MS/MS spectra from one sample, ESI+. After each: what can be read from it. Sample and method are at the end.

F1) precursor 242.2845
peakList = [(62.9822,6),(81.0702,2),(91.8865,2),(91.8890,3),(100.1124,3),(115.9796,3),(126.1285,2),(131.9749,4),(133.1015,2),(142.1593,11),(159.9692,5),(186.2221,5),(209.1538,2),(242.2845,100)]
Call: [M]+ of C16H36N; best candidate, uncertain: Tetrabutylammonium, CCCC[N+](CCCC)(CCCC)CCCC. Eluted at 4.1 min.

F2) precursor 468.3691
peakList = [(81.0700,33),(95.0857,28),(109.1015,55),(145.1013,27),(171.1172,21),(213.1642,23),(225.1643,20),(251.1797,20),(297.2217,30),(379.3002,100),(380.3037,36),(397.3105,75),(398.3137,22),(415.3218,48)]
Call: Likely formula C27H46O5 ([M+NH4]+, ion C27H50NO5+). Class: Steroids and steroid derivatives. Eluted at 4.1 min.
Peaks:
m/z 415.3218 C27H43O3+
m/z 397.3105 C27H41O2+
m/z 379.3002 C27H39O+
m/z 251.1797 C19H23+
m/z 225.1643 C17H21+
m/z 213.1642 C16H21+
m/z 171.1172 C13H15+
m/z 145.1013 C11H13+
m/z 109.1015 C8H13+
m/z 95.0857 C7H11+
m/z 81.0700 C6H9+

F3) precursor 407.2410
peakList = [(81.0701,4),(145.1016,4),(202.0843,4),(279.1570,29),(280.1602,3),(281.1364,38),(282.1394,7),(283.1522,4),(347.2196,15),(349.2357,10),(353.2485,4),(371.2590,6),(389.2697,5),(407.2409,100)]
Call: Likely formula C21H36O6 ([M+Na]+, ion C21H36NaO6+). Eluted at 4.1 min.
Peaks:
m/z 407.2409 C21H36NaO6+ (precursor)
m/z 349.2357 C19H34NaO4+
m/z 347.2196 C19H32NaO4+
m/z 283.1522 C13H24NaO5+
m/z 281.1364 C13H22NaO5+
m/z 279.1570 C14H24NaO4+
m/z 145.1016 C11H13+
m/z 81.0701 C6H9+

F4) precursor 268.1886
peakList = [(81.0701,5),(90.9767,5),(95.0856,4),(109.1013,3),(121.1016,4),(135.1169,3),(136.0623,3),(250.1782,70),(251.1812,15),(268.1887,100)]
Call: Mass differences fit H2O to 250.1782. Ranked ion formulas (unconfirmed): C13H27NNaO3+ (score 0.22, explains 56%). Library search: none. Eluted at 4.1 min.

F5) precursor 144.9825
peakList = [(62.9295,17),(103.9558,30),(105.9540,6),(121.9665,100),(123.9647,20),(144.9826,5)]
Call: Likely inorganic or metal-containing ion. Eluted at 4.2 min.

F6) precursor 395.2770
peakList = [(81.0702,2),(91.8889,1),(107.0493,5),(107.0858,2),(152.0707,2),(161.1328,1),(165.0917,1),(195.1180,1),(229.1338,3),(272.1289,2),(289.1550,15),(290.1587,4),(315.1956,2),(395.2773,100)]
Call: Fragments with one fitting formula: 165.0917 C10H13O2+, 161.1328 C12H17+, 152.0707 C8H10NO2+, 107.0858 C8H11+, 107.0493 C7H7O+, 81.0702 C6H9+. No confident formula. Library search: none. Eluted at 4.2 min.

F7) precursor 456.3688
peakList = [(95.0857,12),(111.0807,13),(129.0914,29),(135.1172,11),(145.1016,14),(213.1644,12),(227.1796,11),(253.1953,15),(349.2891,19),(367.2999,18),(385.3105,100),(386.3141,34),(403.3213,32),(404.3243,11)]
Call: Tentatively CC(O)C(O)CCC(C)C1CCC2C3C(O)CC4CC(O)CCC4(C)C3CC(O)C12C or a related isomer (C26H46O5, [M+NH4]+). Eluted at 4.2 min.
Candidates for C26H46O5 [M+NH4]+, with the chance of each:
22% CC(O)C(O)CCC(C)C1CCC2C3C(O)CC4CC(O)CCC4(C)C3CC(O)C12C
13% CC(CCC(O)CCO)C1CCC2C3C(O)CC4CC(O)CCC4(C)C3CC(O)C12C
65% other
Peaks:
m/z 403.3213 C26H43O3+
m/z 385.3105 C26H41O2+
m/z 367.2999 C26H39O+
m/z 227.1796 C17H23+
m/z 213.1644 C16H21+
m/z 145.1016 C11H13+
m/z 135.1172 C10H15+
m/z 129.0914 C7H13O2+
m/z 111.0807 C7H11O+
m/z 95.0857 C7H11+

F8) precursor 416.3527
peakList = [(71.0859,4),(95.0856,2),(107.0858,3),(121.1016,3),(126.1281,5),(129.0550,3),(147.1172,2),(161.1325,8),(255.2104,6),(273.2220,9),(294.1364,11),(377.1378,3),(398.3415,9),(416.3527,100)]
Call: Composition C27H46NO2+; not identified further. Eluted at 4.2 min.
Peaks:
m/z 416.3527 C27H46NO2+ (precursor)
m/z 398.3415 C27H44NO+
m/z 273.2220 C19H29O+
m/z 161.1325 C12H17+
m/z 147.1172 C11H15+
m/z 126.1281 C8H16N+
m/z 121.1016 C9H13+
m/z 107.0858 C8H11+
m/z 95.0856 C7H11+
m/z 71.0859 C5H11+

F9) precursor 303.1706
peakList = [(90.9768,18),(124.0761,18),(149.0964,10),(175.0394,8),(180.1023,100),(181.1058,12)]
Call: Tentative composition C17H23N2O3+. Eluted at 4.2 min.
Peaks:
m/z 180.1023 C10H14NO2+
m/z 175.0394 C10H7O3+
m/z 149.0964 C10H13O+
m/z 124.0761 C7H10NO+

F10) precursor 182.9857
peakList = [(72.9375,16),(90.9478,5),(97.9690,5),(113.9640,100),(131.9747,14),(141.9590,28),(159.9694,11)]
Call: Likely inorganic or metal-containing ion. Eluted at 4.2 min.

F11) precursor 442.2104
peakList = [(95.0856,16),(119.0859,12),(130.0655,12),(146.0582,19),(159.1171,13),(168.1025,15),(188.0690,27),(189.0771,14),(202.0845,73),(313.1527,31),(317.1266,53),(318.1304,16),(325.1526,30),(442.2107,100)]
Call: Likely formula C25H29N3O3 ([M+Na]+, ion C25H29N3NaO3+). Eluted at 4.2 min.
Peaks:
m/z 442.2107 C25H29N3NaO3+ (precursor)
m/z 325.1526 C17H22N2NaO3+
m/z 317.1266 C18H18N2NaO2+
m/z 313.1527 C16H22N2NaO3+
m/z 202.0845 C10H13NNaO2+
m/z 189.0771 C9H12NNaO2+•
m/z 188.0690 C9H11NNaO2+
m/z 168.1025 C9H14NO2+
m/z 159.1171 C12H15+
m/z 146.0582 C7H9NNaO+
m/z 130.0655 C9H8N+
m/z 119.0859 C9H11+
m/z 95.0856 C7H11+

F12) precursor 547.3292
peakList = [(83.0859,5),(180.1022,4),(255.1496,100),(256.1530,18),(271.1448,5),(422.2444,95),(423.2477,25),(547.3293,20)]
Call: Likely formula C32H42N4O4 ([M+H]+, ion C32H43N4O4+). Eluted at 4.2 min.
Peaks:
m/z 547.3293 C32H43N4O4+ (precursor)
m/z 422.2444 C25H32N3O3+
m/z 271.1448 C16H19N2O2+
m/z 255.1496 C16H19N2O+
m/z 180.1022 C10H14NO2+
m/z 83.0859 C6H11+

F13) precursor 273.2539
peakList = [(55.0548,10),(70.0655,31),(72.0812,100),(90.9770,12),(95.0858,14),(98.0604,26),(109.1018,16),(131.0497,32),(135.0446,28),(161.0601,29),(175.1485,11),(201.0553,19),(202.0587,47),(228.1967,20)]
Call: Mass differences fit C2H7N to 228.1967. Fragments with one fitting formula: 109.1018 C8H13+, 95.0858 C7H11+, 72.0812 C4H10N+, 70.0655 C4H8N+, 55.0548 C4H7+. Commonly read as 70.0655 (proline immonium), though other structures fit. No confident formula. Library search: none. Eluted at 4.2 min.

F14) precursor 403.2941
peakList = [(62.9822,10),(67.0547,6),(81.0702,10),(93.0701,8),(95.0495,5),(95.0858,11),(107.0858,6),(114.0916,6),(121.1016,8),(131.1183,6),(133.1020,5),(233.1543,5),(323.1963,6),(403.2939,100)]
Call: Likely formula C22H40N2O3 ([M+Na]+, ion C22H40N2NaO3+). Another ion of the same compound would help confirm this. Eluted at 4.2 min.
Peaks:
m/z 403.2939 C22H40N2NaO3+ (precursor)
m/z 233.1543 C15H21O2+
m/z 133.1020 C10H13+
m/z 131.1183 C6H15N2O+
m/z 121.1016 C9H13+
m/z 114.0916 C6H12NO+
m/z 107.0858 C8H11+
m/z 95.0858 C7H11+
m/z 95.0495 C6H7O+
m/z 93.0701 C7H9+
m/z 81.0702 C6H9+
m/z 67.0547 C5H7+

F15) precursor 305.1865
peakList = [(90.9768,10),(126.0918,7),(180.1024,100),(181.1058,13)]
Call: Ranked ion formulas (unconfirmed): C17H25N2O3+ (score 0.77, explains 77%). If right, neutral C17H24N2O3, [M+H]+. If C17H25N2O3+: assigned ions: 180.1024 C10H14NO2+, 126.0918 C7H12NO+. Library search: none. Eluted at 4.2 min.

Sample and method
Mass spectrometer: maXis II
Study design: A demonstration dataset of food samples (meats, citrus, legumes, lettuces) plus NIST reference samples, analysed by LC-MS for foodomics. The runs cover different foods and no treatment design.
This injection: run type: standard
Data set: Foodomics - Workshop Dataset
